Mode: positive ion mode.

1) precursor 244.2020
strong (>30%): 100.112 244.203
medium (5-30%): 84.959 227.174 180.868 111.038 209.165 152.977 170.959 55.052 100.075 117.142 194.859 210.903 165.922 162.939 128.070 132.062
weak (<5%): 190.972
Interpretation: Best ion formula, uncertain: C12H26N3O2+. Confidence 0.57. It comes off at 221 s.
Assigned peaks: 244.203 C12H26N3O2+ precursor; 227.174 C12H23N2O2+ loss of NH3; 209.165 C12H21N2O+ loss of H2O + NH3; 128.070 C6H10NO2+; 100.112 C6H14N+; 100.075 C5H10NO+

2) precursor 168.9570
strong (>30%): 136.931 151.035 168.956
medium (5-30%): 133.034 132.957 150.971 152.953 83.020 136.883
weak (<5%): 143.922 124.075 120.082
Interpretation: Reads as inorganic or metal-containing ion. This scan alone may not settle the call. Confidence 0.78. It comes off at 250 s.

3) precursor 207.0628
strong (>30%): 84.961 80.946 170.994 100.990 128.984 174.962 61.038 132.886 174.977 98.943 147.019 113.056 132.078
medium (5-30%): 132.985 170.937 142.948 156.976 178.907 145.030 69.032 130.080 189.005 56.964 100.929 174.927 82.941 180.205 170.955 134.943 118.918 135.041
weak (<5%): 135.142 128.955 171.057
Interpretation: Best ion formula, uncertain: C9H12NaO4+. This spectrum alone may not be enough to confirm it. Much of the strong signal is not assigned to this ion. It comes off at 233 s.

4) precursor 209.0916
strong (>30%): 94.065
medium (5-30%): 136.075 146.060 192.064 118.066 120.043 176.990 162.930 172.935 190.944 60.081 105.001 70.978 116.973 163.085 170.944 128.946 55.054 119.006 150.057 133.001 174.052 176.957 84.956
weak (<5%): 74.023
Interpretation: Tentatively Kynurenine, Nc1ccccc1C(=O)CC(N)C(=O)O (C10H12N2O3, [M+H]+). Class: Organooxygen compounds. Confidence 0.56. It comes off at 230 s.
Assigned peaks: 192.064 C10H10NO3+ loss of NH3; 163.085 C9H11N2O+ loss of CH2O2; 146.060 C9H8NO+ loss of CH5NO2; 136.075 C8H10NO+ loss of C2H3NO2; 118.066 C8H8N+ loss of C2H5NO3; 94.065 C6H8N+; 74.023 C2H4NO2+; 55.054 C4H7+
Structure candidates for C10H12N2O3 [M+H]+, most likely first: Kynurenine, Nc1ccccc1C(=O)CC(N)C(=O)O 0.56; none of these 0.44

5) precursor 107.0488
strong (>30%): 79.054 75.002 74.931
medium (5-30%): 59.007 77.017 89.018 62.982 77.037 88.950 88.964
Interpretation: Best ion formula, uncertain: C7H7O+. Much of the strong signal is not assigned to this ion. It comes off at 251 s.

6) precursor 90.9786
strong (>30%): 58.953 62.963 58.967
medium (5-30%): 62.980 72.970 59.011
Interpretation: Reads as inorganic or metal-containing ion. Confidence 0.80. It comes off at 241 s.

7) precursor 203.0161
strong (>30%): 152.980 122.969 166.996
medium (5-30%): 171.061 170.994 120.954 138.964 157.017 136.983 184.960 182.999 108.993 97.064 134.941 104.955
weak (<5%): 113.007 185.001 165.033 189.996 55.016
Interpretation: Reads as inorganic or metal-containing ion. Confidence 0.80. It comes off at 231 s.

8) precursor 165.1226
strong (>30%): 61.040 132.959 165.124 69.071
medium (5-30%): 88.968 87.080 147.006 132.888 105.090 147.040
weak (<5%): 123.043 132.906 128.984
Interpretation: Best ion formula, uncertain: C6H17N2O3+. Confidence 0.76. It comes off at 225 s.
Assigned peaks: 165.124 C6H17N2O3+ precursor; 105.090 C5H13O2+ loss of CH4N2O; 87.080 C5H11O+ loss of CH6N2O2; 69.071 C5H9+ loss of CH8N2O3

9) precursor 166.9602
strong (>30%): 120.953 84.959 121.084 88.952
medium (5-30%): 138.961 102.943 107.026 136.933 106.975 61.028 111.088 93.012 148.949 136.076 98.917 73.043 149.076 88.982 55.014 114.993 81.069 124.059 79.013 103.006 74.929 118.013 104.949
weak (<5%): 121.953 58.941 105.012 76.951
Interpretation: Losses from the precursor: CH2O2 to 120.953, CH2O2 + H2O to 102.943. It comes off at 245 s.

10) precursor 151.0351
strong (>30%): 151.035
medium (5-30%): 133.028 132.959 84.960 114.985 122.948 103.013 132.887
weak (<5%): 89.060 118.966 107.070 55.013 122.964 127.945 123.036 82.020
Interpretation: No confident match or formula. It comes off at 221 s.

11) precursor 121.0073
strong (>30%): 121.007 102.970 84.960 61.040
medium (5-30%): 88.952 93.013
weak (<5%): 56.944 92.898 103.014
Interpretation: Reads as inorganic or metal-containing ion. Confidence 0.80. It comes off at 239 s.

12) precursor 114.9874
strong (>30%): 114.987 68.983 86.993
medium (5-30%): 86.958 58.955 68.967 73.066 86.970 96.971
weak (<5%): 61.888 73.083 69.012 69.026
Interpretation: Reads as inorganic or metal-containing ion. This scan alone may not settle the call. Confidence 0.74. It comes off at 247 s.

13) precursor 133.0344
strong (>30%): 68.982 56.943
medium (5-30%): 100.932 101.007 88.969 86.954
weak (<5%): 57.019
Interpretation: Likely magnesium adduct ion: MgC3H9O4+. Confidence 0.74. It comes off at 228 s.

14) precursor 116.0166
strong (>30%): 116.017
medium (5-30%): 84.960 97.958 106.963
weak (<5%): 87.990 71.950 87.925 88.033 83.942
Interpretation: Best ion formula, uncertain: C4H6NOS+. It comes off at 230 s.

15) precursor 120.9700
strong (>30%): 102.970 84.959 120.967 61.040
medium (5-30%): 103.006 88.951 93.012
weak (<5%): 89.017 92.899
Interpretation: Reads as inorganic or metal-containing ion. Confidence 0.80. It comes off at 239 s.

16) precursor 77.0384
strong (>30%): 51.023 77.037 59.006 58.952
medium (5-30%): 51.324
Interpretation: Best ion formula, uncertain: C6H5+. This scan alone may not settle the call. Confidence 0.83. It comes off at 250 s.
Assigned peaks: 77.037 C6H5+ precursor; 51.023 C4H3+ loss of C2H2

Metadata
Mass spectrometer: 6545 Q-TOF LC/MS
Preparation in this study: BALF extracted with chloroform-methanol-water (1:3:1); LC-MS/MS on Agilent 6545 Q-TOF, Poroshell 120 SB-C18 column (2.1x100 mm, 2.7 um), positive mode.
Sample metadata: run type: pooled QC
Title: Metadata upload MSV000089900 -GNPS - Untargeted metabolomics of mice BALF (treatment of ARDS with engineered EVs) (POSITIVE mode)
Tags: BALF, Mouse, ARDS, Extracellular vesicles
